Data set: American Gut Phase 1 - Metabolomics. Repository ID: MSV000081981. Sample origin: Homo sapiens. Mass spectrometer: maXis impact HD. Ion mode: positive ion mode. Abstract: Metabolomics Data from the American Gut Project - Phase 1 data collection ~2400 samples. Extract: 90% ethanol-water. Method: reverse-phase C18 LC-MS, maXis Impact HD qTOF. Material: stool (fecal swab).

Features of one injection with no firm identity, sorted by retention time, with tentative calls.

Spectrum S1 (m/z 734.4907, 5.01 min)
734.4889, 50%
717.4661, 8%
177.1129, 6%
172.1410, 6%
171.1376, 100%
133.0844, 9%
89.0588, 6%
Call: [M+NH4]+ of C34H68O15, probably CCCCCCCC(=O)OCCOCCOCCOCCOCCOCCOCCOCCOCCOCCOCCOCCOCCO. Class: Fatty Acyls.
Assigned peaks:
  734.4889 precursor
  717.4661 C34H69O15+ (NH3 lost)
  171.1376 C10H19O2+ (*CCOC(=O)CCCCCCC)
  89.0588 C4H9O2+ (*CCOCCO)
Possible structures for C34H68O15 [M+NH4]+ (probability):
  CCCCCCCC(=O)OCCOCCOCCOCCOCCOCCOCCOCCOCCOCCOCCOCCOCCO (0.74)
  CCCCC(CC)C(=O)OCCOCCOCCOCCOCCOCCOCCOCCOCCOCCOCCOCCOCCO (0.04)
  not listed (0.22)

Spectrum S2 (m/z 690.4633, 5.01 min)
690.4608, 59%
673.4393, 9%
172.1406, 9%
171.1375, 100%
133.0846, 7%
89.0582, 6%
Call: [M+NH4]+ of C32H64O14, probably CCCCCCCC(=O)OCCOCCOCCOCCOCCOCCOCCOCCOCCOCCOCCOCCO. Class: Fatty Acyls.
Assigned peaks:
  690.4608 precursor
  673.4393 C32H65O14+ (NH3 lost)
  171.1375 C10H19O2+ (*CCOC(=O)CCCCCCC)
Possible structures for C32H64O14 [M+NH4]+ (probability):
  CCCCCCCC(=O)OCCOCCOCCOCCOCCOCCOCCOCCOCCOCCOCCOCCO (0.78)
  not listed (0.22)

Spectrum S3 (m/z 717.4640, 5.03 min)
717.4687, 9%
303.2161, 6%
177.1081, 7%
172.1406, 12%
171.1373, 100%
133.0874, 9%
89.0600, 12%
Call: Best ion formula, uncertain: C34H69O15+. A better scan would help confirm this.
Assigned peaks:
  717.4687 precursor
  303.2161 C16H31O5+
  171.1373 C10H19O2+
  89.0600 C4H9O2+
Possible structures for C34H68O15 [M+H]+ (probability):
  CCCCC(CC)C(=O)OCCOCCOCCOCCOCCOCCOCCOCCOCCOCCOCCOCCOCCO (0.10)
  CCCCCCCC(=O)OCCOCCOCCOCCOCCOCCOCCOCCOCCOCCOCCOCCOCCO (0.09)
  not listed (0.81)

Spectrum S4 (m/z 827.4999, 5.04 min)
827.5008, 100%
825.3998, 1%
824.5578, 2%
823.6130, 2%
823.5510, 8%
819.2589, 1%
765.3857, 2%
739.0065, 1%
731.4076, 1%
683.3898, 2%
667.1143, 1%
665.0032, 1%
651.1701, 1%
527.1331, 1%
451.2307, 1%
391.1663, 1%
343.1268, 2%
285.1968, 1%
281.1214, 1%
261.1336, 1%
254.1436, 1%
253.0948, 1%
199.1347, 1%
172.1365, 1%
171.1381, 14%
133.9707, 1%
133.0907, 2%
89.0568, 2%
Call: Best ion formula, uncertain: C38H76NaO17+. Another ion of the same compound would help confirm this.

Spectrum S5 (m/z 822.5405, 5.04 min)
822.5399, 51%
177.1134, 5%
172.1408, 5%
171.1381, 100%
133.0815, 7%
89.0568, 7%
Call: Best ion formula, uncertain: C38H80NO17+. Another ion of the same compound would help confirm this.
Assigned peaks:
  822.5399 precursor
  171.1381 C10H19O2+

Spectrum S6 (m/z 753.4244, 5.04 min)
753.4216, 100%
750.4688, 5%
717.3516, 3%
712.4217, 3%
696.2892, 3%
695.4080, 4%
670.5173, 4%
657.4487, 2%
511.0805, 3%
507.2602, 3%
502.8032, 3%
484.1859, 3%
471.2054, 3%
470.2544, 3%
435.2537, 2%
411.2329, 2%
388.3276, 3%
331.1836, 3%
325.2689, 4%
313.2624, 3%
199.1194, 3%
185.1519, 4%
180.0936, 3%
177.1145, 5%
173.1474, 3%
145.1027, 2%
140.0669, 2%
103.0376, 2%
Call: Ion formula C34H66NaO16+; adduct and structure open. Another ion of the same compound would help confirm this.

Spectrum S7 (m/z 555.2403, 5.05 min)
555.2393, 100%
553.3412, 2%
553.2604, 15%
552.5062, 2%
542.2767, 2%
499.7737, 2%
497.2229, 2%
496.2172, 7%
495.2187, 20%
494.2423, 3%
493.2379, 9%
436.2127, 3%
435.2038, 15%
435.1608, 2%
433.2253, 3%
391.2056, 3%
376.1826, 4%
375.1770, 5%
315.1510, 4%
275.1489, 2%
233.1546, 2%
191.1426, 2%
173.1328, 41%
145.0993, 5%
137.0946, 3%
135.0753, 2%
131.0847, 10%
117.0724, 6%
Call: Best ion formula, uncertain: C25H40NaO12+. A better scan would help confirm this.
Assigned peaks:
  555.2393 precursor
  495.2187 C23H36NaO10+ (C2H4O2 lost)
  493.2379 C24H38NaO9+ (CH2O3 lost)
  435.1608 C20H28NaO9+
  433.2253 C17H37O12+
  375.1770 C19H28NaO6+
  275.1489 C13H23O6+
  233.1546 C15H21O2+
  191.1426 C13H19O+
  173.1328 C13H17+
  131.0847 C10H11+

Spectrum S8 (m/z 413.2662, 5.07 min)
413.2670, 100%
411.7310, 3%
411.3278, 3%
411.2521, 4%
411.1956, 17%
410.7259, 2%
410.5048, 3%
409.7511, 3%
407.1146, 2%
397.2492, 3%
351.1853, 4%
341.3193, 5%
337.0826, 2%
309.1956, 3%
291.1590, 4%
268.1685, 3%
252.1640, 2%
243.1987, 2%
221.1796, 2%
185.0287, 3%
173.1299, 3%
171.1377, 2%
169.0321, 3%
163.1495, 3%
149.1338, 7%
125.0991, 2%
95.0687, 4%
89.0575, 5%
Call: Best ion formula, uncertain: C24H38NaO4+. A better scan would help confirm this.

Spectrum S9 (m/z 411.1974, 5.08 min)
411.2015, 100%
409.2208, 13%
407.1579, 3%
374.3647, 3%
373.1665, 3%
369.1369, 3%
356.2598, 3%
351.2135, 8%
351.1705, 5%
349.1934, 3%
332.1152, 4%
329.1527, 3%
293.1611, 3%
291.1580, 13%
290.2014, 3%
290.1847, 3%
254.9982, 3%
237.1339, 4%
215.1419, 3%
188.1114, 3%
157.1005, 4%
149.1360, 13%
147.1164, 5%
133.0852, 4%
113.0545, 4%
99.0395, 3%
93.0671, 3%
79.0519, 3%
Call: By mass alone: 157.1005 C12H13+, 147.1164 C11H15+.

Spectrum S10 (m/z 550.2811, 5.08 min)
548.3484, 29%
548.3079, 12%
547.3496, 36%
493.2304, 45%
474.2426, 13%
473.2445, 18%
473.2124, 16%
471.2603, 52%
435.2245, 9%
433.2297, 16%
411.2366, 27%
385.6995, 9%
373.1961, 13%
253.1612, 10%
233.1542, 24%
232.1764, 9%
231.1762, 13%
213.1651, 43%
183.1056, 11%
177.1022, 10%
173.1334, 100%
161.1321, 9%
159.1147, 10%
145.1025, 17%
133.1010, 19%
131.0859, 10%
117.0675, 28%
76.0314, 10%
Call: By mass alone: 161.1321 C12H17+, 133.1010 C10H13+, 131.0859 C10H11+.

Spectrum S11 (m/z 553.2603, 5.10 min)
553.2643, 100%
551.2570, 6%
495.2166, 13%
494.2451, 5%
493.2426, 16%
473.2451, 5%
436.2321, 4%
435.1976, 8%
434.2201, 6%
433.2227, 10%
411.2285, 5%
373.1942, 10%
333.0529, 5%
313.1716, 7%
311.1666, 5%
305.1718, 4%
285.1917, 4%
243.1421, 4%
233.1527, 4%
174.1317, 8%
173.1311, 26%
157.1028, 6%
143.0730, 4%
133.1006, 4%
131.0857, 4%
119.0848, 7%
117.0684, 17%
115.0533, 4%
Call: Best ion formula, uncertain: C26H42NaO11+. A better scan would help confirm this.

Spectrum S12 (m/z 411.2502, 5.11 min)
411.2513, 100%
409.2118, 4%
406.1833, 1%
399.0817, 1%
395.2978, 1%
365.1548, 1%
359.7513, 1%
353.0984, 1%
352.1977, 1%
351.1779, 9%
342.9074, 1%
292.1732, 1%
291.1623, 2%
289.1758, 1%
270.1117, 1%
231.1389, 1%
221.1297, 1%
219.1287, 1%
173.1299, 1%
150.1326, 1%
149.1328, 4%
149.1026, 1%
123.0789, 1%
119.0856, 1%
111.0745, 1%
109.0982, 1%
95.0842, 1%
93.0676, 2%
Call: Best ion formula, uncertain: C24H36NaO4+. A better scan would help confirm this.

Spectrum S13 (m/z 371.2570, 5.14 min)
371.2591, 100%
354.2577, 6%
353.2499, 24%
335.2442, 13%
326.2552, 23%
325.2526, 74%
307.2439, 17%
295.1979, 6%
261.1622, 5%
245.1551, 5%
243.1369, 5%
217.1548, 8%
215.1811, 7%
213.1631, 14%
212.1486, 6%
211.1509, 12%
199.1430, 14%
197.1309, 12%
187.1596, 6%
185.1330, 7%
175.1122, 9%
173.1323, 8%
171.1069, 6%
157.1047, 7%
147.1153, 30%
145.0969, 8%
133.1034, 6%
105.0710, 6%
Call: Ion formula C24H35O3+; adduct and structure open. A better scan would help confirm this.

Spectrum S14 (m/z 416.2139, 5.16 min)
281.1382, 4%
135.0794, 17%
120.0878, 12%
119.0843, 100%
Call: Best ion formula, uncertain: C17H30N5O7+. The call may need more than this one scan.

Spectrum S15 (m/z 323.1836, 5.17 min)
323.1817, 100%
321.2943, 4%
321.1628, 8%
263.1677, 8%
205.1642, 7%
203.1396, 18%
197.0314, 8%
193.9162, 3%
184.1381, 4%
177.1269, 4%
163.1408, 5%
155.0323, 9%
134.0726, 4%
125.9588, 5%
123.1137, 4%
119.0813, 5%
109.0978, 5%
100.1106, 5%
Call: Best ion formula, uncertain: C16H28NaO5+. A better scan would help confirm this.
